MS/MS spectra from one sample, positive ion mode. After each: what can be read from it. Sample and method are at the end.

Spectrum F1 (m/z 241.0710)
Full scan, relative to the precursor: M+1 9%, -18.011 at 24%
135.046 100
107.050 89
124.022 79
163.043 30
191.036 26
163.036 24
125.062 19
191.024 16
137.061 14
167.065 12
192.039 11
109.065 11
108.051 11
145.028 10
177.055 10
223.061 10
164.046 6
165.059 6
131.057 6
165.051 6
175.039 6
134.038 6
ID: Ion formula C11H13O6+; adduct and structure open. This scan alone may not settle the call. Elutes at 0.2 min. CE 20.

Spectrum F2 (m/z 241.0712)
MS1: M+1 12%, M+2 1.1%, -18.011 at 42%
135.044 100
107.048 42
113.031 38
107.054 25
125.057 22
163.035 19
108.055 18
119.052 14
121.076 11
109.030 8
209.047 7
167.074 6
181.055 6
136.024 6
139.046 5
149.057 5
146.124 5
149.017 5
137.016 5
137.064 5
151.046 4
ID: Ion formula C11H13O6+; adduct and structure open. This scan alone may not settle the call. Some main peaks are unassigned, so the spectrum may be mixed. Elutes at 0.3 min. CE 20.

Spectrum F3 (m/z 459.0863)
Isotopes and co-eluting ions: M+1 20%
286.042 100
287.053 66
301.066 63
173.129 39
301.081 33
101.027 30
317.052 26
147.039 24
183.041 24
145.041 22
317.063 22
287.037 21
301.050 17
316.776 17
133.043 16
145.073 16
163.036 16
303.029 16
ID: Formula: undetermined. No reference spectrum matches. Elutes at 0.3 min. CE 20.

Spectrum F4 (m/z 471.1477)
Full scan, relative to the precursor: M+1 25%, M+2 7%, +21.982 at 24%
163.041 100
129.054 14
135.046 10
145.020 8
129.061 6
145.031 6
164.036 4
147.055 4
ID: Best ion formula, uncertain: C21H27O12+. Some main peaks are unassigned, so the spectrum may be mixed. Elutes at 0.3 min. CE 20.

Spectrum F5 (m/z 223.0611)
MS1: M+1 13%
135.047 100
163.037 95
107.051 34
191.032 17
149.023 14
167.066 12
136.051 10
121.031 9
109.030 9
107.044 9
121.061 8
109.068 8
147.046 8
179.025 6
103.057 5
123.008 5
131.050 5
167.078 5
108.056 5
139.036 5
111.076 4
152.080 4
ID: Best ion formula, uncertain: C11H11O5+. Another ion of the same compound would help confirm this. Some main peaks are unassigned, so the spectrum may be mixed. Elutes at 0.3 min. CE 20.

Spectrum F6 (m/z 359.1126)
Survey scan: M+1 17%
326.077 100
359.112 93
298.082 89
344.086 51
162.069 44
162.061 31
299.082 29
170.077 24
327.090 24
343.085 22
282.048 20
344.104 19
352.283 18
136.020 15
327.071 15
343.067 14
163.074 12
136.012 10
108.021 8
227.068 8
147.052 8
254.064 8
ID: C19H19O7+; most likely C19H18O7 as [M+H]+. No structure assigned. Elutes at 0.5 min. CE 20.

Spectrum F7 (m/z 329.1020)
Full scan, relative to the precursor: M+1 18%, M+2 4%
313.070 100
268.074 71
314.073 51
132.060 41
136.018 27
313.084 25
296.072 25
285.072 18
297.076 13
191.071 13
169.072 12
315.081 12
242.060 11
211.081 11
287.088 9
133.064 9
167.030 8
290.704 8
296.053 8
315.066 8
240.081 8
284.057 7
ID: C18H17O6+; most likely C18H16O6 as [M+H]+. No structure assigned. Elutes at 0.5 min. CE 20.

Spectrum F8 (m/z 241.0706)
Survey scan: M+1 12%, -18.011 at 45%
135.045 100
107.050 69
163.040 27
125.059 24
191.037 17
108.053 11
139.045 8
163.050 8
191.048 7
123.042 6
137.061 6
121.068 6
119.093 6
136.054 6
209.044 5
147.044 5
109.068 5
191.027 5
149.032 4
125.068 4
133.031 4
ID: Ion formula C11H13O6+; adduct and structure open. This scan alone may not settle the call. Elutes at 0.3 min. CE 20.

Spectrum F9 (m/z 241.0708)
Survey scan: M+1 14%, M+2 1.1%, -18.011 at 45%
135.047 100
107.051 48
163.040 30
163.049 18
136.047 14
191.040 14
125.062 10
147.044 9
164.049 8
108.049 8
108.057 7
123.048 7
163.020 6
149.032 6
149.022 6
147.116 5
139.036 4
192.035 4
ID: Ion formula C11H13O6+; adduct and structure open. This scan alone may not settle the call. Some main peaks are unassigned, so the spectrum may be mixed. Elutes at 0.3 min. CE 20.

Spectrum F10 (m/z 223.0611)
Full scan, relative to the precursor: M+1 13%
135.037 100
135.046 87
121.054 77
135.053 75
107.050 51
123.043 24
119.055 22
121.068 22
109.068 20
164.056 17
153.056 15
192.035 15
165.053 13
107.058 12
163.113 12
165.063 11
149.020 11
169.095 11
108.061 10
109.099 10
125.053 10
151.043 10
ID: Best ion formula, uncertain: C11H11O5+. Another ion of the same compound would help confirm this. Some main peaks are unassigned, so the spectrum may be mixed. Elutes at 0.4 min. CE 20.

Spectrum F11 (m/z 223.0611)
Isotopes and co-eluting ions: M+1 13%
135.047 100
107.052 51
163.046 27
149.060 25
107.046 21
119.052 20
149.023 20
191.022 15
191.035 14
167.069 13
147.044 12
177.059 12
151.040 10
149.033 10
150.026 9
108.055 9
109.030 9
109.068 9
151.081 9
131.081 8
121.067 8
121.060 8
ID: Ion formula C11H11O5+; adduct and structure open. Another ion of the same compound would help confirm this. Some main peaks are unassigned, so the spectrum may be mixed. Elutes at 0.3 min. CE 20.

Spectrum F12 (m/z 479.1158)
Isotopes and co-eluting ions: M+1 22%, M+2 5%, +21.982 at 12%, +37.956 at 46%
317.065 100 C16H13O7+
302.040 25
318.068 14
163.042 8
319.066 6 C12H15O10+
303.043 5
ID: Best ion formula, uncertain: C22H23O12+. Likely class: Flavonoids. This scan alone may not settle the call. Elutes at 0.3 min. CE 20.

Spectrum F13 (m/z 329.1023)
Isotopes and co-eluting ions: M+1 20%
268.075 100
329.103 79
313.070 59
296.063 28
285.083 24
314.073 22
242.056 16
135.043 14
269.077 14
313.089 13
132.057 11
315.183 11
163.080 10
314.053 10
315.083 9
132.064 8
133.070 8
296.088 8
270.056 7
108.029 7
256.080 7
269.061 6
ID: C18H17O6+; most likely C18H16O6 as [M+H]+. No structure assigned. Elutes at 0.5 min. CE 20.

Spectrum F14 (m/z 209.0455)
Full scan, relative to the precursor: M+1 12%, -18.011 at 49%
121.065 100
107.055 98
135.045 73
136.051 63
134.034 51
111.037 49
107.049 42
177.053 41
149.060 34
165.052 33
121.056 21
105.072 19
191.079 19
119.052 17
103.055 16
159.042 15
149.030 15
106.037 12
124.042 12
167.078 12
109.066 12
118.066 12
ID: Ion formula C10H9O5+; adduct and structure open. This scan alone may not settle the call. Elutes at 0.3 min. CE 20.

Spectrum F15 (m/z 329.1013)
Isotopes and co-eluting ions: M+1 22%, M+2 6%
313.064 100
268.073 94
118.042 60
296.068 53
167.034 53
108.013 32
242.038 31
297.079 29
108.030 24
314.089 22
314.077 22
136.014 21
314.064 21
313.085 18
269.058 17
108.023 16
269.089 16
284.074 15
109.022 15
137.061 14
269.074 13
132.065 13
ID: Fragments with one fitting formula: 132.065 C5H10NO3+. Formula: undetermined. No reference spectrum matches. Elutes at 0.5 min. CE 20.

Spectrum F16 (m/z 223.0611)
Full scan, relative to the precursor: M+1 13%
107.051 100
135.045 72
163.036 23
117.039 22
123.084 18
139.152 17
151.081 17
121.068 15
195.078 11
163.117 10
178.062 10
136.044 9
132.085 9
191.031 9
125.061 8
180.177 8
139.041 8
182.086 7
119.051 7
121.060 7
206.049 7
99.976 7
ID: Best ion formula, uncertain: C11H11O5+. Another ion of the same compound would help confirm this. Some main peaks are unassigned, so the spectrum may be mixed. Elutes at 0.4 min. CE 20.

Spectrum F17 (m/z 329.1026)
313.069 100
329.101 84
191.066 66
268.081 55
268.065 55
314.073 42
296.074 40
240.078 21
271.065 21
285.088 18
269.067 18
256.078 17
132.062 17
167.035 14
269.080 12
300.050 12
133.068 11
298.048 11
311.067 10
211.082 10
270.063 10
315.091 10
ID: C18H17O6+; most likely C18H16O6 as [M+H]+. No structure assigned. Some main peaks are unassigned, so the spectrum may be mixed. Elutes at 0.5 min. CE 20.

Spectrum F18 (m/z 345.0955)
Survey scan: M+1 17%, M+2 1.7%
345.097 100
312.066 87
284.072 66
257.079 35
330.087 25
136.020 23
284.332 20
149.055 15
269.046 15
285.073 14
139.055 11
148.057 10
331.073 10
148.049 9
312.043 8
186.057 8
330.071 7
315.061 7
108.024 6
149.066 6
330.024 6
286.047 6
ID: Best ion formula, uncertain: C18H17O7+. This scan alone may not settle the call. Some main peaks are unassigned, so the spectrum may be mixed. Elutes at 0.4 min. CE 20.

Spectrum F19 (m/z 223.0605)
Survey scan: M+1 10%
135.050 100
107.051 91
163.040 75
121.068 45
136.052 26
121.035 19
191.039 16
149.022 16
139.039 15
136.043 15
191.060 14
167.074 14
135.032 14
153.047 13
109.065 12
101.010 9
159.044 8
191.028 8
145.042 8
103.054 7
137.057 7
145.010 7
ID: Best ion formula, uncertain: C11H11O5+. Some main peaks are unassigned, so the spectrum may be mixed. Elutes at 0.3 min. CE 20.

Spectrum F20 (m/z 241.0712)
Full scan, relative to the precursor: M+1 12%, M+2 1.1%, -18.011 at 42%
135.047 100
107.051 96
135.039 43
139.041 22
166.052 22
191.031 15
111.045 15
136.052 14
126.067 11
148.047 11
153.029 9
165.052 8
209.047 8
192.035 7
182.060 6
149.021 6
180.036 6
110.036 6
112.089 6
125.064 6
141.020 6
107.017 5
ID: Best ion formula, uncertain: C11H13O6+. Some main peaks are unassigned, so the spectrum may be mixed. Elutes at 0.4 min. CE 20.

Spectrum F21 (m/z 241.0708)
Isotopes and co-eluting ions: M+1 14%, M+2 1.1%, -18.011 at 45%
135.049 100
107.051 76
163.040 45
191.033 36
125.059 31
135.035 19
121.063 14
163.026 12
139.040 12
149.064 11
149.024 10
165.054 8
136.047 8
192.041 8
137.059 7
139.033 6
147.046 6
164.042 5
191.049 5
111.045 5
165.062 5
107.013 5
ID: Best ion formula, uncertain: C11H13O6+. This scan alone may not settle the call. Some main peaks are unassigned, so the spectrum may be mixed. Elutes at 0.3 min. CE 20.

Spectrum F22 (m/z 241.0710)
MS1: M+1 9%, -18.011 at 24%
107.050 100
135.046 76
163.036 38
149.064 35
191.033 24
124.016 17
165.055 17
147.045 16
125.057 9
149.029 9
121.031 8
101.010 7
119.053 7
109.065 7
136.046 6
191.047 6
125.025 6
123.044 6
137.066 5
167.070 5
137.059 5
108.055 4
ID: Best ion formula, uncertain: C11H13O6+. This scan alone may not settle the call. Elutes at 0.3 min. CE 20.

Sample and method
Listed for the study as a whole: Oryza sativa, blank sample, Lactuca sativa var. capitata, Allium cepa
Acquired on: Waters Xevo G2 Q-Tof
Run details: tissue: leaf, stem; growth med: soil (promix and vermiculite); organism: Sesamum indicum
Project: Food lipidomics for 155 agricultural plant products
